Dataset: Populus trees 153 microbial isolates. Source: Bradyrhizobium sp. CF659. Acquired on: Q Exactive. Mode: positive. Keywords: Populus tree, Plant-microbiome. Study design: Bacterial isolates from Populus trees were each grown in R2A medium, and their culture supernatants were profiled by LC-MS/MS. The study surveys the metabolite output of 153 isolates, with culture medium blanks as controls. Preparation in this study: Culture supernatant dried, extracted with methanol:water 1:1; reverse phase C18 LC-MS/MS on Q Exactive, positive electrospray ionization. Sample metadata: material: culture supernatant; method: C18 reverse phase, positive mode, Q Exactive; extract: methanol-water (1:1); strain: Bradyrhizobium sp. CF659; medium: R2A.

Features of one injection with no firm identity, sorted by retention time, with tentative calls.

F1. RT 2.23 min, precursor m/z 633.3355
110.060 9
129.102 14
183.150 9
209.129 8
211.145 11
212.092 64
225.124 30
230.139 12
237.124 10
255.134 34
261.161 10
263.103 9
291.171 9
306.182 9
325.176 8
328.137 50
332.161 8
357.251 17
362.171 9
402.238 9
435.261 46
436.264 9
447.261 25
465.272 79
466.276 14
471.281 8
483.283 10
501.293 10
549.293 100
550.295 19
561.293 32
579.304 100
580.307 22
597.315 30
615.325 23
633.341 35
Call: Losses from the precursor: H2O to 615.325, 2 H2O to 597.315, 3 H2O to 579.304. Fragments with one fitting formula: 110.060 C6H8NO+.

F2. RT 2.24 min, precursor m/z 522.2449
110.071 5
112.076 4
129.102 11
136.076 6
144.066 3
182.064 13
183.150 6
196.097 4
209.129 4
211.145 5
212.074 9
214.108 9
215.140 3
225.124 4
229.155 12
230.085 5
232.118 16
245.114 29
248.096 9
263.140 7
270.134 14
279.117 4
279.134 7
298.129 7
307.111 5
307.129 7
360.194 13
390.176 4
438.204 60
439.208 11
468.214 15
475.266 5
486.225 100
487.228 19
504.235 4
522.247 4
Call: C25H36N3O9+; most likely C25H35N3O9 as [M+H]+. No structure assigned. This scan alone may not settle the call. (p = 0.85).
Peak formulas, by exact mass: 522.247 precursor | 504.235 C25H34N3O8+ | 486.225 C25H32N3O7+ | 468.214 C25H30N3O6+ | 438.204 C24H28N3O5+ | 390.176 C17H28NO9+ | 360.194 C21H28O5+• | 307.129 C15H19N2O5+ | 298.129 C14H20NO6+ | 279.134 C14H19N2O4+ | 279.117 C22H15+ | 270.134 C13H20NO5+ | 263.140 C14H19N2O3+ | 245.114 C10H17N2O5+ | 232.118 C10H18NO5+ | 229.155 C11H21N2O3+ | 225.124 C11H17N2O3+ | 214.108 C10H16NO4+ | 211.145 C11H19N2O2+ | 209.129 C11H17N2O2+ | 196.097 C10H14NO3+ | 183.150 C10H19N2O+ | 136.076 C8H10NO+ | 110.071 C5H8N3+

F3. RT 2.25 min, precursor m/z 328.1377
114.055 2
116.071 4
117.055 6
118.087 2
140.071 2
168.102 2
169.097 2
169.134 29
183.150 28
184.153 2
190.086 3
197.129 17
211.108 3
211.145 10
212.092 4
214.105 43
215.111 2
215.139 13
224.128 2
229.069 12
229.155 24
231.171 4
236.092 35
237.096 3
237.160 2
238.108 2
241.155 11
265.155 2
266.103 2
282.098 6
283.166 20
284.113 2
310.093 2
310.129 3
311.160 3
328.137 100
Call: Ion formula C13H23NNaO7+; adduct and structure open. Another ion of the same compound would help confirm this.

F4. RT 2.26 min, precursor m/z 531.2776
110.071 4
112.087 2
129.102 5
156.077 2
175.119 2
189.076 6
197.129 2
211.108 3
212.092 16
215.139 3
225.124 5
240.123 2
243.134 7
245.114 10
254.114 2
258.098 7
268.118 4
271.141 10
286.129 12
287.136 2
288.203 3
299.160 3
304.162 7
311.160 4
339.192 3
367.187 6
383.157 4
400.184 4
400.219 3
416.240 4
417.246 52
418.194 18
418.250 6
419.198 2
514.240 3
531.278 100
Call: Ranked ion formulas (unconfirmed): C22H39N6O9+ 0.16. Fragments with one fitting formula: 110.071 C5H8N3+.

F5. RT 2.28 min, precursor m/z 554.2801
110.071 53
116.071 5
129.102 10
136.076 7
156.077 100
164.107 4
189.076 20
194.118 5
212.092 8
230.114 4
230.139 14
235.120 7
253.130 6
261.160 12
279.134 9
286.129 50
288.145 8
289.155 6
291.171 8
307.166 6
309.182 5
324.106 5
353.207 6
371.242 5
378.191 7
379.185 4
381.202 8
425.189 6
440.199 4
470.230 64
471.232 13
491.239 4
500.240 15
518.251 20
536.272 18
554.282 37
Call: Fragments with one fitting formula: 156.077 C6H10N3O2+, 136.076 C8H10NO+, 116.071 C5H10NO2+, 110.071 C5H8N3+. Possible markers: 110.071 (histidine immonium).

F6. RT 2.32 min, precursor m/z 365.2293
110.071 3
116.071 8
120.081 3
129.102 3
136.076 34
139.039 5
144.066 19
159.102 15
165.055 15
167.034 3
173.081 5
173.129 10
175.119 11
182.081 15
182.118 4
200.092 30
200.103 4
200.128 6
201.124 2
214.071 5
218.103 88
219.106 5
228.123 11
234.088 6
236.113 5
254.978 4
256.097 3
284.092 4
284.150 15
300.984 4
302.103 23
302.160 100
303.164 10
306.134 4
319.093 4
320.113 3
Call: Fragments with one fitting formula: 173.129 C8H17N2O2+, 173.081 C8H13O4+, 159.102 C8H15O3+, 144.066 C6H10NO3+, 136.076 C8H10NO+, 116.071 C5H10NO2+. Possible markers: 136.076 (tyrosine immonium).

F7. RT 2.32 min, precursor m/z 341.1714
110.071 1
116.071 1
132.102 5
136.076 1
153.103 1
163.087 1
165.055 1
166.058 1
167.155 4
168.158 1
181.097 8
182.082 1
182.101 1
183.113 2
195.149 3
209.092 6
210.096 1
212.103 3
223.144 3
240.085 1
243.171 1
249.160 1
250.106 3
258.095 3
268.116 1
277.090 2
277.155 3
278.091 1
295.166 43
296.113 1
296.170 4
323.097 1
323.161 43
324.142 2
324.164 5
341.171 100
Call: C16H25N2O6+; most likely C16H24N2O6 as [M+H]+. No structure assigned. (p = 0.77).
Peak formulas, by exact mass: 341.171 precursor | 323.161 C16H23N2O5+ | 295.166 C15H23N2O4+ | 277.155 C15H21N2O3+ | 223.144 C12H19N2O2+ | 209.092 C10H13N2O3+ | 195.149 C11H19N2O+ | 183.113 C9H15N2O2+ | 181.097 C9H13N2O2+ | 167.155 C10H19N2+ | 132.102 C6H14NO2+

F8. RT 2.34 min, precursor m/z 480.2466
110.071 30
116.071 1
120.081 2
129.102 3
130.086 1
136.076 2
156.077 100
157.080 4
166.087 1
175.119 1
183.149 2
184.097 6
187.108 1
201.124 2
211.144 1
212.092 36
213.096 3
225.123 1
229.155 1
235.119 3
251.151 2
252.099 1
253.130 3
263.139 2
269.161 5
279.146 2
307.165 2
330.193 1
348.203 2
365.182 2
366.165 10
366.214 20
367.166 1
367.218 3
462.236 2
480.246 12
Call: Best ion formula, uncertain: C22H34N5O7+. (p = 0.75).
Peak formulas, by exact mass: 480.246 precursor | 366.214 C17H28N5O4+ | 269.161 C12H21N4O3+ | 212.092 C10H14NO4+ | 184.097 C9H14NO3+ | 156.077 C6H10N3O2+ | 110.071 C5H8N3+

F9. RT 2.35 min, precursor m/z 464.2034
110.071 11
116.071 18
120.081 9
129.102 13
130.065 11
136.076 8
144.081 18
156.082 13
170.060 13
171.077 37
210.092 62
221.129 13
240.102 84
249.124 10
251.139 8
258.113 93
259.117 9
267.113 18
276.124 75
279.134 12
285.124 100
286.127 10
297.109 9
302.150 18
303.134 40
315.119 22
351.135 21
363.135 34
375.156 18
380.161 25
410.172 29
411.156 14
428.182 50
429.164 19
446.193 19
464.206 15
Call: C22H30N3O8+; most likely C22H29N3O8 as [M+H]+. No structure assigned. (p = 0.89).
Peak formulas, by exact mass: 464.206 precursor | 446.193 C22H28N3O7+ | 428.182 C22H26N3O6+ | 411.156 C22H23N2O6+ | 410.172 C22H24N3O5+ | 380.161 C21H22N3O4+ | 375.156 C19H23N2O6+ | 363.135 C21H19N2O4+ | 351.135 C20H19N2O4+ | 315.119 C13H19N2O7+ | 303.134 C16H19N2O4+ | 302.150 C16H20N3O3+ | 297.109 C13H17N2O6+ | 285.124 C16H17N2O3+ | 279.134 C14H19N2O4+ | 276.124 C15H18NO4+ | 267.113 C16H15N2O2+ | 258.113 C15H16NO3+ | 251.139 C13H19N2O3+ | 249.124 C13H17N2O3+ | 240.102 C15H14NO2+ | 221.129 C12H17N2O2+ | 210.092 C14H12NO+ | 171.077 C7H11N2O3+ | 170.060 C11H8NO+ | 156.082 C11H10N+ | 144.081 C10H10N+ | 136.076 C8H10NO+ | 130.065 C9H8N+ | 120.081 C8H10N+ | 116.071 C5H10NO2+ | 110.071 C5H8N3+

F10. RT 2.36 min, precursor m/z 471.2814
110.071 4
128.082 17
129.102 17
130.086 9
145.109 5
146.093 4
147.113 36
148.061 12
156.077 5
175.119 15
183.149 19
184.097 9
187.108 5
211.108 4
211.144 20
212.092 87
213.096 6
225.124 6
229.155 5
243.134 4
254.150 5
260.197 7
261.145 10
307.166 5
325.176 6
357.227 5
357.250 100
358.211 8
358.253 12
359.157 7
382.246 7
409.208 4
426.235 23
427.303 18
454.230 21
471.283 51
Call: C22H39N4O7+; most likely C22H38N4O7 as [M+H]+. No structure assigned. (p = 0.79).
Peak formulas, by exact mass: 471.283 precursor | 426.235 C21H34N2O7+• | 359.157 C14H23N4O7+ | 358.211 C20H28N3O3+ | 357.250 C17H33N4O4+ | 357.227 C19H33O6+ | 325.176 C16H25N2O5+ | 307.166 C16H23N2O4+ | 261.145 C11H21N2O5+ | 260.197 C12H26N3O3+ | 254.150 C12H20N3O3+ | 243.134 C11H19N2O4+ | 229.155 C11H21N2O3+ | 225.124 C11H17N2O3+ | 212.092 C10H14NO4+ | 211.144 C11H19N2O2+ | 211.108 C10H15N2O3+ | 187.108 C8H15N2O3+ | 184.097 C9H14NO3+ | 183.149 C10H19N2O+ | 175.119 C6H15N4O2+ | 156.077 C6H10N3O2+ | 148.061 C5H10NO4+ | 147.113 C6H15N2O2+ | 146.093 C5H12N3O2+ | 145.109 C5H13N4O+ | 130.086 C6H12NO2+ | 128.082 C5H10N3O+

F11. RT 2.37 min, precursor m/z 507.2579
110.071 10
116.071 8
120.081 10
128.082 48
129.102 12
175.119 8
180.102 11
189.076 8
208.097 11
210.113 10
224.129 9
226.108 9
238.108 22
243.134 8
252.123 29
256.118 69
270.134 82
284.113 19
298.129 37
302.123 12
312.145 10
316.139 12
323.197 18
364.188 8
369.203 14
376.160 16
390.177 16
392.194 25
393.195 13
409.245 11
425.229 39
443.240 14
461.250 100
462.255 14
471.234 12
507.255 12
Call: Best ion formula, uncertain: C22H39N2O11+. (p = 0.64).
Peak formulas, by exact mass: 507.255 precursor | 471.234 C22H35N2O9+ | 461.250 C21H37N2O9+ | 443.240 C21H35N2O8+ | 425.229 C21H33N2O7+ | 409.245 C19H37O9+ | 392.194 C20H28N2O6+• | 390.177 C17H28NO9+ | 376.160 C16H26NO9+ | 369.203 C18H29N2O6+ | 323.197 C17H27N2O4+ | 316.139 C14H22NO7+ | 312.145 C15H22NO6+ | 302.123 C13H20NO7+ | 298.129 C14H20NO6+ | 284.113 C13H18NO6+ | 270.134 C13H20NO5+ | 256.118 C12H18NO5+ | 252.123 C13H18NO4+ | 243.134 C11H19N2O4+ | 238.108 C12H16NO4+ | 226.108 C11H16NO4+ | 224.129 C12H18NO3+ | 210.113 C11H16NO3+ | 208.097 C11H14NO3+ | 189.076 C8H13O5+ | 180.102 C10H14NO2+ | 120.081 C8H10N+ | 116.071 C5H10NO2+

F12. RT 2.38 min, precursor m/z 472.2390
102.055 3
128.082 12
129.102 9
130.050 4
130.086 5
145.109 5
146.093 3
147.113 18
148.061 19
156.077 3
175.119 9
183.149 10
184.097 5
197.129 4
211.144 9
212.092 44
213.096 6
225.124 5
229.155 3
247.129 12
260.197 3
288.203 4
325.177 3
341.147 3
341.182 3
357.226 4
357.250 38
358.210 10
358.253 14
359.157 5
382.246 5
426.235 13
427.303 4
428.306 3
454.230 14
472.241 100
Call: C20H34N5O8+; most likely C20H33N5O8 as [M+H]+. No structure assigned. (p = 0.75).
Peak formulas, by exact mass: 472.241 precursor | 454.230 C20H32N5O7+ | 426.235 C19H32N5O6+ | 382.246 C18H32N5O4+ | 359.157 C14H23N4O7+ | 358.210 C17H30N2O6+• | 357.250 C17H33N4O4+ | 341.182 C15H25N4O5+ | 325.177 C16H25N2O5+ | 288.203 C12H26N5O3+ | 260.197 C12H26N3O3+ | 247.129 C10H19N2O5+ | 229.155 C11H21N2O3+ | 225.124 C11H17N2O3+ | 212.092 C10H14NO4+ | 211.144 C11H19N2O2+ | 197.129 C10H17N2O2+ | 184.097 C9H14NO3+ | 183.149 C10H19N2O+ | 175.119 C6H15N4O2+ | 156.077 C6H10N3O2+ | 148.061 C5H10NO4+ | 147.113 C6H15N2O2+ | 146.093 C5H12N3O2+ | 145.109 C5H13N4O+ | 130.086 C6H12NO2+ | 130.050 C5H8NO3+ | 128.082 C5H10N3O+ | 102.055 C4H8NO2+

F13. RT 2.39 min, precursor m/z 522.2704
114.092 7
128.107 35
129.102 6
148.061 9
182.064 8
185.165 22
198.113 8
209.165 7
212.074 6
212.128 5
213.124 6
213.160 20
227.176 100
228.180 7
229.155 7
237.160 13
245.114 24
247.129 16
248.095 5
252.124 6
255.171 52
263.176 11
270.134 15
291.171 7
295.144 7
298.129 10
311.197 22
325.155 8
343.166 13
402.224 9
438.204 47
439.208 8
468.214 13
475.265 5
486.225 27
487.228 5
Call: Fragments with one fitting formula: 148.061 C5H10NO4+, 128.107 C7H14NO+, 114.092 C6H12NO+.

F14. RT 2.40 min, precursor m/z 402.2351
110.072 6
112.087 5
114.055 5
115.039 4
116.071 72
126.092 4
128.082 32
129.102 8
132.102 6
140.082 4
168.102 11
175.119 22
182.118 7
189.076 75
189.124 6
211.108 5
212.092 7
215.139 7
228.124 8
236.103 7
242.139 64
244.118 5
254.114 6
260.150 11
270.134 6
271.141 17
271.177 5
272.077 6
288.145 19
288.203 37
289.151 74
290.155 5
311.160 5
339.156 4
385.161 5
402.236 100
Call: C17H32N5O6+; most likely C17H31N5O6 as [M+H]+. No structure assigned. This scan alone may not settle the call. (p = 0.74).
Peak formulas, by exact mass: 402.236 precursor | 311.160 C15H23N2O5+ | 289.151 C11H21N4O5+ | 288.203 C12H26N5O3+ | 271.177 C12H23N4O3+ | 271.141 C11H19N4O4+ | 270.134 C13H20NO5+ | 260.150 C12H22NO5+ | 254.114 C11H16N3O4+ | 244.118 C11H18NO5+ | 242.139 C12H20NO4+ | 228.124 C11H18NO4+ | 215.139 C10H19N2O3+ | 212.092 C10H14NO4+ | 211.108 C10H15N2O3+ | 189.124 C8H17N2O3+ | 189.076 C8H13O5+ | 182.118 C10H16NO2+ | 175.119 C6H15N4O2+ | 168.102 C9H14NO2+ | 140.082 C6H10N3O+ | 132.102 C6H14NO2+ | 128.082 C5H10N3O+ | 126.092 C7H12NO+ | 116.071 C5H10NO2+ | 115.039 C5H7O3+ | 114.055 C5H8NO2+ | 112.087 C5H10N3+ | 110.072 C5H8N3+

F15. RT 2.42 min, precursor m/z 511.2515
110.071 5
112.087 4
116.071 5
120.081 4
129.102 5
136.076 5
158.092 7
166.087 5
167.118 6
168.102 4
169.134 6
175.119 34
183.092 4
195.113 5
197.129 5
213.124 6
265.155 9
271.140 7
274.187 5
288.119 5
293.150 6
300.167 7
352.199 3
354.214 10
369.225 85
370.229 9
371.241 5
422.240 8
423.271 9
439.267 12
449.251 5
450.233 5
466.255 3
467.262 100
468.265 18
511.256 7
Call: Ranked ion formulas (unconfirmed): C22H35N6O8+ 0.14. Losses from the precursor: CO2 to 467.262. Fragments with one fitting formula: 169.134 C9H17N2O+, 167.118 C9H15N2O+, 158.092 C6H12N3O2+, 116.071 C5H10NO2+.
